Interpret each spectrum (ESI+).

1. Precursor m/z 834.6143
57.0704 321 C4H9+
69.0703 51 C5H9+
71.0858 318 C5H11+
76.0369 42
85.1014 215 C6H13+
87.0444 54 C4H7O2+
89.0597 999 C4H9O2+
133.0858 414 C6H13O3+
177.1123 89 C8H17O4+
281.2916 62
340.0564 55
555.3873 64
582.3754 73
793.6245 79
Call: C41H88NO15+; most likely C41H84O15 as [M+NH4]+. No structure assigned. Likely class: Organooxygen compounds. (p = 0.81). Retention 6.9 min.
Candidates for C41H84O15 [M+NH4]+, with the chance of each: CCCCCCCCCCCCCOCCOCCOCCOCCOCCOCCOCCOCCOCCOCCOCCOCCOCCOCCO: 0.28 | CC(C)CCCCCCCCCCOCCOCCOCCOCCOCCOCCOCCOCCOCCOCCOCCOCCOCCOCCO: 0.06 | none of these: 0.66

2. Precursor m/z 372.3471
52.0076 29
56.0525 29
70.9133 31
73.0471 44
78.9307 33
88.8634 32
91.0574 144
127.9057 39
247.1438 49
283.2631 999 C18H35O2+ loss of C4H11NO
284.2676 164
339.1619 36
357.0692 37
372.3488 313 precursor
Call: Composition C22H46NO3+; not identified further. A better scan would help confirm this. (p = 0.96). Retention 6.8 min.

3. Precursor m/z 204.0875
55.0547 999 C4H7+
57.0703 146 C4H9+
72.0811 296 C4H10N+
83.0493 60
86.0965 115 C5H12N+
88.0218 104 C3H6NS+
89.0420 519 C4H9S+
97.0112 64 C5H5S+
112.9669 741
113.9637 886
118.0691 102 C5H12NS+ loss of C4H6S
121.9572 298
128.1438 269 C8H18N+ loss of CS2
130.0688 132 C6H12NS+ loss of C3H6S
130.9773 172
131.9742 400
139.9674 92
150.9569 83
164.8422 70
204.0875 796 precursor
Call: Composition C9H18NS2+; not identified further. A better scan would help confirm this. (p = 0.92). Retention 7.0 min.

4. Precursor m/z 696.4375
87.0442 129 C4H7O2+
89.0598 999 C4H9O2+ from *CCOCCO
107.0701 22
131.0703 54 C6H11O3+
133.0860 506 C6H13O3+ from *CCOCCOCCO
177.1120 113 C8H17O4+ from *CCOCCOCCOCCO
Call: Likely HO-PEG15-OH, OCCOCCOCCOCCOCCOCCOCCOCCOCCOCCOCCOCCOCCOCCOCCO (C30H62O16, [M+NH4]+). Likely class: Organooxygen compounds. (p = 0.89). Retention 6.6 min.
Candidates for C30H62O16 [M+NH4]+, with the chance of each: HO-PEG15-OH, OCCOCCOCCOCCOCCOCCOCCOCCOCCOCCOCCOCCOCCOCCOCCO: 0.89 | none of these: 0.11

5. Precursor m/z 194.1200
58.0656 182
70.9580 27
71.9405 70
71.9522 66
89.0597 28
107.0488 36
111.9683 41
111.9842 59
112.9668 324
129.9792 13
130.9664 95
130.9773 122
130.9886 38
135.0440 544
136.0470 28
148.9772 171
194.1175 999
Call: C11H16NO2+; most likely C11H15NO2 as [M+H]+. No structure assigned. Retention 7.2 min.

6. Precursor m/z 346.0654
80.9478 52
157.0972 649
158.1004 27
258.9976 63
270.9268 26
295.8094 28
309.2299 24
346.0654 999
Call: Formula candidates: C14H17N3NaO2S2+ 0.09. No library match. Retention 4.1 min.

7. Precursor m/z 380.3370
52.9348 28
57.0704 54 C4H9+
71.0857 39
74.0521 28
75.9507 32
89.0599 791
133.0861 414
151.0972 44 C6H15O4+
177.1118 63
195.1229 999 C8H19O5+
251.8253 37
Call: Tentatively 3,6,9,12-Tetraoxatetracosan-1-ol, CCCCCCCCCCCCOCCOCCOCCOCCO or a related isomer (C20H42O5, [M+NH4]+). Likely class: Organooxygen compounds. (p = 0.69). Retention 6.7 min.
Candidates for C20H42O5 [M+NH4]+, with the chance of each: 3,6,9,12-Tetraoxatetracosan-1-ol, CCCCCCCCCCCCOCCOCCOCCOCCO: 0.69 | 2-[2-[2-(2-dodecan-2-yloxyethoxy)ethoxy]ethoxy]ethanol, CCCCCCCCCCC(C)OCCOCCOCCOCCO: 0.09 | 2-[2-[2-(2-dodecan-3-yloxyethoxy)ethoxy]ethoxy]ethanol, CCCCCCCCCC(CC)OCCOCCOCCOCCO: 0.06 | none of these: 0.16

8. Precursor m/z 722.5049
71.0858 276 C5H11+
85.1013 132 C6H13+
87.0443 115 C4H7O2+
89.0598 999 C4H9O2+
133.0861 608 C6H13O3+
181.9396 71
247.2049 163 C17H27O+
291.2299 119
398.3820 79
435.5117 83
Call: Tentatively CCCCCCCCCc1ccc(OCCOCCOCCOCCOCCOCCOCCOCCOCCOCCOCCO)cc1 or a related isomer (C37H68O12, [M+NH4]+). Likely class: Phenol ethers. (p = 0.52). Retention 6.8 min.
Candidates for C37H68O12 [M+NH4]+, with the chance of each: CCCCCCCCCc1ccc(OCCOCCOCCOCCOCCOCCOCCOCCOCCOCCOCCO)cc1: 0.37 | CCCCCCC(C)(C)c1ccc(OCCOCCOCCOCCOCCOCCOCCOCCOCCOCCOCCO)cc1: 0.11 | CCC(C)CCC(CC)c1ccc(OCCOCCOCCOCCOCCOCCOCCOCCOCCOCCOCCO)cc1: 0.06 | none of these: 0.46

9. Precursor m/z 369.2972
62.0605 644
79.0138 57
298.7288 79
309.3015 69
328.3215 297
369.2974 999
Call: Composition C20H42NaO4+; not identified further. Another ion of the same compound would help confirm this. Retention 8.0 min.

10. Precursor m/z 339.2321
63.0141 54
69.9201 66
79.9392 58
85.9055 62
102.0060 56
147.1173 67 C11H15+
175.1111 82 C12H15O+
181.8590 62
193.8702 59
201.8599 61
208.8448 67
242.9502 63
283.1692 999 C19H23O2+ loss of C4H8
311.1325 69
339.2316 67 precursor
Call: Ion formula probably C23H31O2+. (p = 0.60). Retention 5.4 min.

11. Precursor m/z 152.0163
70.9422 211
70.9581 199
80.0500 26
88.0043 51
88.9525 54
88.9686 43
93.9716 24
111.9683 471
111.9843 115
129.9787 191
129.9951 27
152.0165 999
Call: Reads as inorganic or metal-containing ion. (p = 0.80). Retention 3.3 min.

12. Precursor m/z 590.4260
57.0704 87 C4H9+
59.0862 32
71.0858 318 C5H11+
85.1014 96 C6H13+
87.0442 186 C4H7O2+
89.0599 999
121.0648 292 C8H9O+
133.0860 657
147.0806 81 C10H11O+
165.0912 178 C10H13O2+
177.1118 89
184.0752 48 C12H10NO+
217.0826 50
218.8591 44
219.1178 55 C17H15+
247.2076 170
291.2314 253 C19H31O2+
580.2186 54
Call: Tentatively CCCCCCCCCc1ccc(OCCOCCOCCOCCOCCOCCOCCOCCO)cc1 or a related isomer (C31H56O9, [M+NH4]+). Likely class: Phenol ethers. (p = 0.53). Retention 6.9 min.
Candidates for C31H56O9 [M+NH4]+, with the chance of each: CCCCCCCCCc1ccc(OCCOCCOCCOCCOCCOCCOCCOCCO)cc1: 0.42 | CCCCCCC(C)(C)c1ccc(OCCOCCOCCOCCOCCOCCOCCOCCO)cc1: 0.07 | CCC(C)CCC(CC)c1ccc(OCCOCCOCCOCCOCCOCCOCCOCCO)cc1: 0.03 | none of these: 0.48

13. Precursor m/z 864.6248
87.0441 204 C4H7O2+
89.0598 999 C4H9O2+
131.0711 26
133.0858 535 C6H13O3+
177.1117 119 C8H17O4+
Call: C42H90NO16+; most likely C42H86O16 as [M+NH4]+. No structure assigned. Likely class: Organooxygen compounds. (p = 0.89). Retention 6.6 min.
Candidates for C42H86O16 [M+NH4]+, with the chance of each: CCCCCCCCCCCCOCCOCCOCCOCCOCCOCCOCCOCCOCCOCCOCCOCCOCCOCCOCCO: 0.30 | none of these: 0.70

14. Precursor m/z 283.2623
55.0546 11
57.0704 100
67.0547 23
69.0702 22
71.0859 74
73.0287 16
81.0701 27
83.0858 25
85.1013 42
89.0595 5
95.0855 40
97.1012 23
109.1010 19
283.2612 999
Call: Formula candidates: C18H35O2+ 0.79. Top candidate: [M+H]+ of C18H34O2. Assuming C18H35O2+: fragment formulas: 109.1010 C8H13+, 97.1012 C7H13+, 95.0855 C7H11+, 85.1013 C6H13+, 83.0858 C6H11+, 81.0701 C6H9+, 73.0287 C3H5O2+, 71.0859 C5H11+, 69.0702 C5H9+, 67.0547 C5H7+, 57.0704 C4H9+, 55.0546 C4H7+. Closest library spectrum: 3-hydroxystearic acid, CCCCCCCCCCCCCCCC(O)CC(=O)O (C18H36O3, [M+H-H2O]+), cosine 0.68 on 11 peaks; too weak to name it. Retention 7.2 min.

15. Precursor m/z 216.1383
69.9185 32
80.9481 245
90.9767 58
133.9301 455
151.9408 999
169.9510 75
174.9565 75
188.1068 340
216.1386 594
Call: Reads as inorganic or metal-containing ion. (p = 0.80). Retention 7.8 min.

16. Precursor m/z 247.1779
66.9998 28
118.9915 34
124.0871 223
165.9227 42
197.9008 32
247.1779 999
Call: Composition C13H24N2NaO+; not identified further. Another ion of the same compound would help confirm this. Retention 4.8 min.

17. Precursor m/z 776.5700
53.0651 21
76.0614 30
87.0443 111 C4H7O2+
89.0598 999 C4H9O2+
132.0661 30
133.0861 624 C6H13O3+
177.1124 157 C8H17O4+
283.1305 33
382.9380 36
651.6938 35
Call: Ion formula probably C38H82NO14+. Likely class: Organooxygen compounds. (p = 0.50). Retention 6.5 min.
Candidates for C38H78O14 [M+NH4]+, with the chance of each: CCCCCCCCCCCCOCCOCCOCCOCCOCCOCCOCCOCCOCCOCCOCCOCCOCCO: 0.42 | none of these: 0.58

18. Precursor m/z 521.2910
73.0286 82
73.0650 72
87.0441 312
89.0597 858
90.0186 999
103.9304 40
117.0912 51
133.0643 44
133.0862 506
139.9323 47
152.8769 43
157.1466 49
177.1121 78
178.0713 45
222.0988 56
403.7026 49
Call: Formula candidates: C20H45N2O13+ 0.13. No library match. Retention 3.5 min.

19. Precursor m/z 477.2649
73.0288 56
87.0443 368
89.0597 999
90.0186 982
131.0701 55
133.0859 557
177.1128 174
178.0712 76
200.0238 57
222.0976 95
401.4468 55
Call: Formula candidates: C18H41N2O12+ 0.14. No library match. Retention 3.5 min.

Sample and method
Instrument: Q Exactive
Study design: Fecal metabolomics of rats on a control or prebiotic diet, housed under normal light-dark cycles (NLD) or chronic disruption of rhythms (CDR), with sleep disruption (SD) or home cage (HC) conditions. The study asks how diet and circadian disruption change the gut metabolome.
This injection: run type: blank
Study: ONR Primary - Rat - fecal
MassIVE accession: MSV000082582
